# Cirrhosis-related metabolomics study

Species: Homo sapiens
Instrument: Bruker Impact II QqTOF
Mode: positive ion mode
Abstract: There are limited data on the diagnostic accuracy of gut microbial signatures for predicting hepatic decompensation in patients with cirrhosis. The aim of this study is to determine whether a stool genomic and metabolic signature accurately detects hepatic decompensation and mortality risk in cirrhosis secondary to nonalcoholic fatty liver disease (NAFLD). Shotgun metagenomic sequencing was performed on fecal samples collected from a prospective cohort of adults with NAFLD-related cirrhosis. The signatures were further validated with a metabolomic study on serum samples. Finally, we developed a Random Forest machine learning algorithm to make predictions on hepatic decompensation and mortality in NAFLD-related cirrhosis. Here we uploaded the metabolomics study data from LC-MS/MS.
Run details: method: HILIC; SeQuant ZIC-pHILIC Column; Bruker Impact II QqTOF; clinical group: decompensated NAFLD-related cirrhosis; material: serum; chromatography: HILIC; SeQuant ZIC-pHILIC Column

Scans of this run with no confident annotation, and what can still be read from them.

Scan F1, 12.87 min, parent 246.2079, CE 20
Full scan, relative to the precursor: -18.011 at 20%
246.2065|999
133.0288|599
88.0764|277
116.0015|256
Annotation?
Best ion formula, uncertain: C13H28NO3+. This scan alone may not settle the call.

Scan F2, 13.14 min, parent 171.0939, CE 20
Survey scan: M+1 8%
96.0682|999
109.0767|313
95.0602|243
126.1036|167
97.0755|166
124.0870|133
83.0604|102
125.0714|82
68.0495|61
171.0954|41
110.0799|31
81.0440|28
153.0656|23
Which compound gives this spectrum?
Small ions: 109.0767 C6H9N2+. Candidate ion formulas, none certain: C8H15N2S+ (score 0.25, explains 70%).

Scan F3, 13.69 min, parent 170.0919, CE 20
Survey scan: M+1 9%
96.0683|999
170.0934|425 <C7H12N3O2+ (precursor)>
109.0768|363 <C6H9N2+ loss of CH3NO2>
95.0605|176 <C5H7N2+ loss of C2H5NO2>
124.0872|159 <C6H10N3+ loss of CH2O2>
97.0759|137 <C5H9N2+ loss of C2H3NO2>
126.1032|130 <C6H12N3+ loss of CO2>
83.0604|75 <C4H7N2+ loss of C3H5NO2>
68.0490|59 <C4H6N+>
125.0719|57 <C6H9N2O+ loss of CH3NO>
Best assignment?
[M+H]+ of C7H11N3O2; best candidate, uncertain: 3-methylhistidine, Cn1cncc1CC(N)C(=O)O. Likely class: Carboxylic acids and derivatives.
Candidates for C7H11N3O2 [M+H]+, with the chance of each: 3-methylhistidine, Cn1cncc1CC(N)C(=O)O, p=0.58; 1-Methyl-L-histidine, Cn1cnc(CC(N)C(=O)O)c1, p=0.19; none of these, p=0.23

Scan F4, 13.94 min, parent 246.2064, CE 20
246.2060|999 <C13H28NO3+ (precursor)>
88.0764|249 <C4H10NO+>
228.1983|219 <C13H26NO2+ loss of H2O>
Best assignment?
The ion is C13H28NO3+.
Candidates for C13H27NO3 [M+H]+, with the chance of each: N,N-bis(2-hydroxyethyl)nonanamide, CCCCCCCCC(=O)N(CCO)CCO, p=0.12; none of these, p=0.88

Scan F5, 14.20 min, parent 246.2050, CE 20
246.2052|999 <C13H28NO3+ (precursor)>
70.0649|197 <C4H8N+>
106.0868|194 <C4H12NO2+>
88.0752|176 <C4H10NO+>
Annotation?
Best ion formula, uncertain: C13H28NO3+.

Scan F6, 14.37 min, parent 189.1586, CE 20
84.0807|999 <C5H10N+>
130.0854|301 <C6H12NO2+ loss of C3H9N>
189.1605|188 <C9H21N2O2+ (precursor)>
Identity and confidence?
The ion is C9H21N2O2+. Likely class: Carboxylic acids and derivatives.

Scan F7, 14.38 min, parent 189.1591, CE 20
84.0809|999 <C5H10N+>
130.0872|279 <C6H12NO2+ loss of C3H9N>
189.1618|190 <C9H21N2O2+ (precursor)>
Identity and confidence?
The ion is C9H21N2O2+. Likely class: Carboxylic acids and derivatives.

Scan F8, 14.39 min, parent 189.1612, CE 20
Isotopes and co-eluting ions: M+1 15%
84.0808|999 <C5H10N+>
130.0878|496 <C6H12NO2+ loss of C3H9N>
189.1598|268 <C9H21N2O2+ (precursor)>
Best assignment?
The ion is C9H21N2O2+. Likely class: Carboxylic acids and derivatives.

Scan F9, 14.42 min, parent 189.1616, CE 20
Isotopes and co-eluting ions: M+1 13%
84.0807|999 <C5H10N+>
130.0875|439 <C6H12NO2+ loss of C3H9N>
189.1599|230 <C9H21N2O2+ (precursor)>
Annotation?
The ion is C9H21N2O2+. Likely class: Carboxylic acids and derivatives.

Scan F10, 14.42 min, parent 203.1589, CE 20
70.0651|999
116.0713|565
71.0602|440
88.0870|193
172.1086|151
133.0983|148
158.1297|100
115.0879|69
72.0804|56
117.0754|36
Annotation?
Small ions: 72.0804 C4H10N+, 71.0602 C3H7N2+, 70.0651 C4H8N+.

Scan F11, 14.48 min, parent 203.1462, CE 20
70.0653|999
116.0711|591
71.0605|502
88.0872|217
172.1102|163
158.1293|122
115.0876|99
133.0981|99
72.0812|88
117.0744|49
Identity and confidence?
No confident match or formula.

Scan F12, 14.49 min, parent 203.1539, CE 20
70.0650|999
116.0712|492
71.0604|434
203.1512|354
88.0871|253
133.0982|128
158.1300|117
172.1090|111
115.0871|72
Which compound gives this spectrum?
Small ions: 71.0604 C3H7N2+, 70.0650 C4H8N+.

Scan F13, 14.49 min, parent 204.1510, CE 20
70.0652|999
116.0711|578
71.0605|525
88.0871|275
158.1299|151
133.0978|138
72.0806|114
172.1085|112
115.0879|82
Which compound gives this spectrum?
Small ions: 72.0806 C4H10N+, 71.0605 C3H7N2+, 70.0652 C4H8N+.

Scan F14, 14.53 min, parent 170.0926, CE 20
96.0690|999
124.0878|415 <C6H10N3+ loss of CH2O2>
Identity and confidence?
C7H12N3O2+; most likely C7H11N3O2 as [M+H]+. No structure assigned. Likely class: Carboxylic acids and derivatives.
Candidates for C7H11N3O2 [M+H]+, with the chance of each: 1-Methyl-L-histidine, Cn1cnc(CC(N)C(=O)O)c1, p=0.24; 3-methylhistidine, Cn1cncc1CC(N)C(=O)O, p=0.20; none of these, p=0.56

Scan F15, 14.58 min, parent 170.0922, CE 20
96.0682|999
170.0918|368 <C7H12N3O2+ (precursor)>
95.0597|308 <C5H7N2+ loss of C2H5NO2>
Which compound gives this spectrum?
C7H12N3O2+; most likely C7H11N3O2 as [M+H]+. No structure assigned. Likely class: Carboxylic acids and derivatives. This scan alone may not settle the call.
Candidates for C7H11N3O2 [M+H]+, with the chance of each: 1-Methyl-L-histidine, Cn1cnc(CC(N)C(=O)O)c1, p=0.44; 3-methylhistidine, Cn1cncc1CC(N)C(=O)O, p=0.18; none of these, p=0.38
